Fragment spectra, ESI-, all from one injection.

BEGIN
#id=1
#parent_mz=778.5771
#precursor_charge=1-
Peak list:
(60.9959 11.2) (78.9579 11.2) (178.1605 7.0)[C12H20N-] (255.2325 11.6) (302.1900 7.2)[C15H29NO3P-] (329.2485 100.0)[C22H33O2-] (466.3326 10.6)[C23H49NO6P-] (491.0179 8.2) (528.1911 6.3) (728.3249 7.9)
END
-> Ion formula probably C45H81NO7P-. Retention 11.1 min.

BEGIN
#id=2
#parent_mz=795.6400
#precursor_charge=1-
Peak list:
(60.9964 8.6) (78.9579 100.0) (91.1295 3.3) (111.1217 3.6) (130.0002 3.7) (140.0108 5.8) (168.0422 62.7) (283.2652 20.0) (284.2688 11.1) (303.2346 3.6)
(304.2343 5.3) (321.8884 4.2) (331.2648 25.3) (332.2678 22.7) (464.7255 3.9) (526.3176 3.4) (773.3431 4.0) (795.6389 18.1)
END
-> Ion formula probably C46H88N2O6P-. Another ion of the same compound would help confirm this. The spectrum may be mixed. Retention 11.2 min.

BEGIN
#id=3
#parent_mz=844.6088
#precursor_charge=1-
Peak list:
(60.9953 8.2) (60.9981 5.2) (254.8562 4.5) (279.2331 100.0)[C18H31O2-] (288.3337 4.8) (297.2806 39.0)[C19H37O2-] (346.1977 6.0) (594.5441 5.6) (702.9041 11.3)
END
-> Likely the lipid PC 36:2 (C44H84NO8P, [M+CH3COO]-). Another ion of the same compound would help confirm this. Retention 11.0 min.

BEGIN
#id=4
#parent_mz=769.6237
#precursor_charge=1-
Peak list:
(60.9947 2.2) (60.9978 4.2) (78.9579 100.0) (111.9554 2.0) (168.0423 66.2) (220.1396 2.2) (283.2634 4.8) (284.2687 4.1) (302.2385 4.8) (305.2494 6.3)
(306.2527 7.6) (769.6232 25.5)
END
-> Ion formula probably C44H86N2O6P-. Another ion of the same compound would help confirm this. Retention 11.2 min.

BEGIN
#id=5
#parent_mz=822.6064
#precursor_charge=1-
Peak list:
(59.0128 6.8) (61.0027 8.4) (61.9457 3.8) (78.9579 8.0) (168.0428 9.0)[C4H11NO4P-] (208.7565 3.7) (221.8759 4.2) (224.0696 6.2)[C7H15NO5P-] (259.2437 7.9)[C19H31-] (271.9065 4.4)
(281.2481 17.8) (283.2651 6.7)[C18H35O2-] (303.2331 100.0)[C20H31O2-] (311.2957 85.4)[C20H39O2-] (502.8278 4.6) (711.1899 8.3)
END
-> Ion formula probably C47H85NO8P-. Another ion of the same compound would help confirm this. Retention 11.1 min.

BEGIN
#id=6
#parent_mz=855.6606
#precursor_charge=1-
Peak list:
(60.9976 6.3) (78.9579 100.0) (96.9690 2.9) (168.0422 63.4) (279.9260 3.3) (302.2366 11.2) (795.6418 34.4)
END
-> Ion formula probably C48H92N2O8P-. Another ion of the same compound would help confirm this. Retention 11.2 min.

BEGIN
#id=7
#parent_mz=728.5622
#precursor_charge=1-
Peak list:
(60.9977 3.4) (78.9581 4.7) (140.0108 3.0) (149.9907 1.4) (191.0877 1.6) (210.8150 1.6) (279.2333 100.0)[C18H31O2-] (280.2386 3.6) (281.2451 2.0) (295.0519 1.5)
(307.2672 1.8) (316.2669 1.4) (439.3073 1.5) (464.1656 1.6) (466.3292 6.9) (728.5567 1.8)[precursor]
END
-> Ion formula probably C41H79NO7P-. A better scan would help confirm this. Retention 11.2 min.

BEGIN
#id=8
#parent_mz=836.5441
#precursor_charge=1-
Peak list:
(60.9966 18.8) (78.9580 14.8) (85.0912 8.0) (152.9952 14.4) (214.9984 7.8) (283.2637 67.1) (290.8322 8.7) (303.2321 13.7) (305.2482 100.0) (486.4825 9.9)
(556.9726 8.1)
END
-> Ion formula probably C46H79NO10P-. A better scan would help confirm this. Retention 11.0 min.

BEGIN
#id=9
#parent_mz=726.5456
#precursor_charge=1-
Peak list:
(60.9974 6.5) (78.9580 6.8) (134.1441 3.7) (138.1643 3.7) (245.0959 3.5) (264.9319 3.8) (281.2486 100.0)[C18H33O2-] (307.2630 5.2) (703.7328 4.9)
END
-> Lipid PE O-36:3 (C41H78NO7P, [M-H]-); chains and positions are not fixed. A better scan would help confirm this. Retention 11.0 min.

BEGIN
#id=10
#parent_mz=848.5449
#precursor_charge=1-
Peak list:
(60.9965 20.4) (78.9579 15.1) (297.2811 67.8)[C19H37O2-] (303.2334 100.0)[C20H31O2-] (357.2805 20.1)[C24H37O2-] (702.7731 14.0)
END
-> Likely the lipid PS 41:6 (C47H80NO10P, [M-H]-). Retention 11.0 min.

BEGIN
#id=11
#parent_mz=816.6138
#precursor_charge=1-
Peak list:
(60.9974 6.3) (132.9524 3.3) (279.2330 100.0)[C18H31O2-] (433.1922 3.0) (494.3652 5.4)[C25H53NO6P-] (578.5560 3.3) (689.1146 3.5)
END
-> A weak lead: PC O-36:2, C44H86NO7P, [M+HCOO]-. Retention 11.0 min.

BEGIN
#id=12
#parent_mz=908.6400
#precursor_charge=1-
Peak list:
(78.9579 13.4) (114.0317 8.0) (168.0433 11.1)[C4H11NO4P-] (303.2331 100.0)[C20H31O2-] (337.3118 56.5)[C22H41O2-] (693.9744 10.7)
END
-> Ion formula probably C51H91NO10P-. Retention 11.1 min.

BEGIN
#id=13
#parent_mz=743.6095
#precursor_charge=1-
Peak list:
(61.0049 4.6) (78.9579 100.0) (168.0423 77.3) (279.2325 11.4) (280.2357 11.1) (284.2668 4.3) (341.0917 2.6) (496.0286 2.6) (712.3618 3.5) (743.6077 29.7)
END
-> Ion formula probably C42H84N2O6P-. Another ion of the same compound would help confirm this. Retention 11.2 min.

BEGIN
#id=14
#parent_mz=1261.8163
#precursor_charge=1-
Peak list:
(87.0078 47.8) (108.0804 6.6) (109.0293 8.7)[C6H5O2-] (126.0548 8.6) (142.0501 11.6) (235.8594 8.4) (237.1614 6.7)[C13H21N2O2-] (290.0887 100.0)[C11H16NO8-] (302.2428 17.3) (365.3413 7.1)
(710.7913 11.7) (928.6624 7.2)[C47H94NO16-] (930.7021 8.1) (1261.8197 8.7)[precursor]
END
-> C65H117N2O21-; most likely C65H118N2O21 as [M-H]-. No structure assigned. A better scan would help confirm this. Retention 11.0 min.
Chance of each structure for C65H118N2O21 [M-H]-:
  GM3 d18:1/24:1, CCCCCCCCC=CCCCCCCCCCCCCCC(=O)NC(COC1OC(CO)C(OC2OC(CO)C(O)C(OC3(C(=O)O)CC(O)C(NC(C)=O)C(C(O)C(O)CO)O3)C2O)C(O)C1O)C(O)C=CCCCCCCCCCCCCC, p=0.44
  GM3 d20:1/22:1, CCCCCCCCC=CCCCCCCCCCCCC(=O)NC(COC1OC(CO)C(OC2OC(CO)C(O)C(OC3(C(=O)O)CC(O)C(NC(C)=O)C(C(O)C(O)CO)O3)C2O)C(O)C1O)C(O)C=CCCCCCCCCCCCCCCC, p=0.06
  GM3 d20:0/22:2, CCCCCC=CCC=CCCCCCCCCCCCC(=O)NC(COC1OC(CO)C(OC2OC(CO)C(O)C(OC3(C(=O)O)CC(O)C(NC(C)=O)C(C(O)C(O)CO)O3)C2O)C(O)C1O)C(O)CCCCCCCCCCCCCCCCC, p=0.03
  none of these, p=0.47

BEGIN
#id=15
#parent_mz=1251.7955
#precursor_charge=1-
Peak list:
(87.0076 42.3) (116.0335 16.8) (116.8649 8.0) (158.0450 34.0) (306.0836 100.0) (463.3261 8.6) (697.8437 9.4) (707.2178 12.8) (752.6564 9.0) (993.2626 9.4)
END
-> C63H115N2O22-; most likely C63H116N2O22 as [M-H]-. No structure assigned. Retention 11.0 min.

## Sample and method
Species: Mus musculus
Mass spectrometer: Thermo Q Exactive HF-X Orbitrap
Preparation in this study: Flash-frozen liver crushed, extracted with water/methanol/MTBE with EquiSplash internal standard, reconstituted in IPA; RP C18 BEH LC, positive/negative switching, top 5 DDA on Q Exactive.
Strain: C57BL/6J
Extract: water/methanol/MTBE liquid-liquid partition
Method: reversed phase C18 lipidomics, positive/negative switching
Material: liver
Genotype: p53 K316P mutant
Data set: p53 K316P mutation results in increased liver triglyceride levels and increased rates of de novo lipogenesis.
